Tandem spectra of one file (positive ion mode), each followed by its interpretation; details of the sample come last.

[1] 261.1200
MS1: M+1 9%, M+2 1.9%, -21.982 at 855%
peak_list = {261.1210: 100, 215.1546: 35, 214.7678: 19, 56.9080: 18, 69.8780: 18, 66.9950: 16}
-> Best ion formula, uncertain: C12H18N2NaO3+. Another ion of the same compound would help confirm this. It comes off at 25.5 min. Energy setting: 35.

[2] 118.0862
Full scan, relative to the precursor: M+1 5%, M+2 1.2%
peak_list = {74.0607: (100, "C3H8NO+ (C2H4O lost)"), 56.0505: 27, 111.1882: 22, 101.5432: 20, 106.6495: 19}
-> The ion is C5H12NO2+. (p = 0.99). It comes off at 25.6 min. Energy setting: 35.

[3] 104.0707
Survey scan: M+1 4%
peak_list = {86.0605: (100, "C4H8NO+ (H2O lost)"), 104.0708: (67, "C4H10NO2+ precursor"), 57.0342: (16, "C3H5O+ (CH5NO lost)"), 58.0659: (10, "C3H8N+ (CH2O2 lost)"), 86.9057: 5, 58.0572: 4, 56.9491: 4}
-> Tentatively 3-aminoisobutanoic acid, CC(CN)C(=O)O (C4H9NO2, [M+H]+). (p = 0.62). It comes off at 25.6 min. Energy setting: 35.
Chance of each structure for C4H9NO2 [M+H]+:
- 3-aminoisobutanoic acid, CC(CN)C(=O)O 0.62
- not listed 0.38

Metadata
Sample origin: Mus musculus
MS platform: Thermo Q Exactive Orbitrap
Genotype: wild type dam
Health: normal pregnancy (euglycemic)
Treatment: 13C-glucose infusion of dam for 3 hours
Time: embryonic day 15
Material: fetal brain
Title: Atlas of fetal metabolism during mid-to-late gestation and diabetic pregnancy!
